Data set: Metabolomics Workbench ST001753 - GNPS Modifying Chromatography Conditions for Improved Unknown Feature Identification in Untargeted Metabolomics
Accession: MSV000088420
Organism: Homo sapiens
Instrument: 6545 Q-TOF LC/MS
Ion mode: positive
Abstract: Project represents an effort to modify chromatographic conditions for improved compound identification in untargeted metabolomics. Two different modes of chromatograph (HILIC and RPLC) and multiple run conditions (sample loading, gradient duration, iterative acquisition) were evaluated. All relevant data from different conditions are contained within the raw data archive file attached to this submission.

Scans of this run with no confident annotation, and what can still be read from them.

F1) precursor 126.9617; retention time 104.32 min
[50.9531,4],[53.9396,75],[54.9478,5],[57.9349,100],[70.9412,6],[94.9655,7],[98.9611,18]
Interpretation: Reads as inorganic or metal-containing ion. Confidence 0.80.

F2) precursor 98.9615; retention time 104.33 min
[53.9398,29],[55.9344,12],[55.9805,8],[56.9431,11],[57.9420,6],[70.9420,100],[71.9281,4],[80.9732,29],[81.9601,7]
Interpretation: Reads as inorganic or metal-containing ion. Confidence 0.80.

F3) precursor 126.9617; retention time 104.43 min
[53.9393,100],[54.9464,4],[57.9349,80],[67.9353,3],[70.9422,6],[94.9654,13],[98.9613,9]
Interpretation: Reads as inorganic or metal-containing ion. Confidence 0.80.

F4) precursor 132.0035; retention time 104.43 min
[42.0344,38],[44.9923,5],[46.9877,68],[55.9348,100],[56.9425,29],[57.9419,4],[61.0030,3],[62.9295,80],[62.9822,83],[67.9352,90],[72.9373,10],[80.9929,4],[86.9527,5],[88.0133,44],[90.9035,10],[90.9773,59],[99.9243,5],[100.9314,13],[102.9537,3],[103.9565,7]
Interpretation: Reads as inorganic or metal-containing ion. Confidence 0.80.

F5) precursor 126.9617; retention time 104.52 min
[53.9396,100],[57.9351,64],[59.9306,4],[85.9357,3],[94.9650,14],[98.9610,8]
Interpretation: Reads as inorganic or metal-containing ion. Confidence 0.80.

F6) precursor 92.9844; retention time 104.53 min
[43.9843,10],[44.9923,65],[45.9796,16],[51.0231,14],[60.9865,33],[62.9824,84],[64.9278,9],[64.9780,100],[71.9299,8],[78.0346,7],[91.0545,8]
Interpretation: Reads as inorganic or metal-containing ion. Confidence 0.80.

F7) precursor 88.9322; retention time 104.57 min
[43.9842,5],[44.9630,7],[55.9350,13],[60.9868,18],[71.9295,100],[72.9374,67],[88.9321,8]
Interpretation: Reads as inorganic or metal-containing ion. Confidence 0.80.

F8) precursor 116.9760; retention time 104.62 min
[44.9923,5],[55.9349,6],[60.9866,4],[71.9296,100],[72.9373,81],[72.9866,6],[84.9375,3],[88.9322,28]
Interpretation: Reads as inorganic or metal-containing ion. Confidence 0.80.

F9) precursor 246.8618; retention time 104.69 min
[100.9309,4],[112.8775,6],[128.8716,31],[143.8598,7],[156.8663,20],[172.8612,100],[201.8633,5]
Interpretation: Reads as inorganic or metal-containing ion. Confidence 0.80.

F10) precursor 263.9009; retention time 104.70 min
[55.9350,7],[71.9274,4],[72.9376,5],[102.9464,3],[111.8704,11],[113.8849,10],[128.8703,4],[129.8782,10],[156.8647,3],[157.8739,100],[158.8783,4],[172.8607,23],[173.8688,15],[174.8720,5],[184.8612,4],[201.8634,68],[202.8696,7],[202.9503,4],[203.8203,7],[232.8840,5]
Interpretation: Reads as inorganic or metal-containing ion. Confidence 0.80.

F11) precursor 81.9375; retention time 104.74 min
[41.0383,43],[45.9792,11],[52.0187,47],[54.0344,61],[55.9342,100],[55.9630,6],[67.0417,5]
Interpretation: Reads as inorganic or metal-containing ion. This scan alone may not settle the call. Confidence 0.78.

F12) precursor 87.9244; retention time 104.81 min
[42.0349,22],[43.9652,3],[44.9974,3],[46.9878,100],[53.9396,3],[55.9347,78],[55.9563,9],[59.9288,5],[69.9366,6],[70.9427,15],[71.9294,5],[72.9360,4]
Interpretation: Reads as inorganic or metal-containing ion. Confidence 0.80.

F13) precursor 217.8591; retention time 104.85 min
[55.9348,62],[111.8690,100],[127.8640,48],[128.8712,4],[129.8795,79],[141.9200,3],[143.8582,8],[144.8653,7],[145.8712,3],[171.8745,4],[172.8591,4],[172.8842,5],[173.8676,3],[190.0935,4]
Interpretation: Reads as inorganic or metal-containing ion. Confidence 0.80.

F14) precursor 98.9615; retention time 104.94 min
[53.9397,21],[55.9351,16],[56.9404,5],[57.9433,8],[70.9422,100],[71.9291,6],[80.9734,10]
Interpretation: Reads as inorganic or metal-containing ion. Confidence 0.80.

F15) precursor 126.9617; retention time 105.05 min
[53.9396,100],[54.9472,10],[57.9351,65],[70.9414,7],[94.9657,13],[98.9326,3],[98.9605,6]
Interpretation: Reads as inorganic or metal-containing ion. Confidence 0.80.

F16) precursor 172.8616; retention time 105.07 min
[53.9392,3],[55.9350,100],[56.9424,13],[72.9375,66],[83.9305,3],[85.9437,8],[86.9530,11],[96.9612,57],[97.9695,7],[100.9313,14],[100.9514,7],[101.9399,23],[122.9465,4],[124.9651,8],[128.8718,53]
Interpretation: Reads as inorganic or metal-containing ion. Confidence 0.80.

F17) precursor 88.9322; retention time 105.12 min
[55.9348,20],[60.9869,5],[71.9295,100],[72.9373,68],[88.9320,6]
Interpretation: Reads as inorganic or metal-containing ion. Confidence 0.80.

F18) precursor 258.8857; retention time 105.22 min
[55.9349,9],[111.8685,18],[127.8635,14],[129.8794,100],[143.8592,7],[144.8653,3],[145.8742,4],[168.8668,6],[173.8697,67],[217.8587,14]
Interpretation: Reads as inorganic or metal-containing ion. Confidence 0.80.

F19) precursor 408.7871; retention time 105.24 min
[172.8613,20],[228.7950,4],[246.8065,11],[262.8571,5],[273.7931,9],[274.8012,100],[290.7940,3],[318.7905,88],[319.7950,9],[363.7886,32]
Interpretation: Reads as inorganic or metal-containing ion. Confidence 0.80.
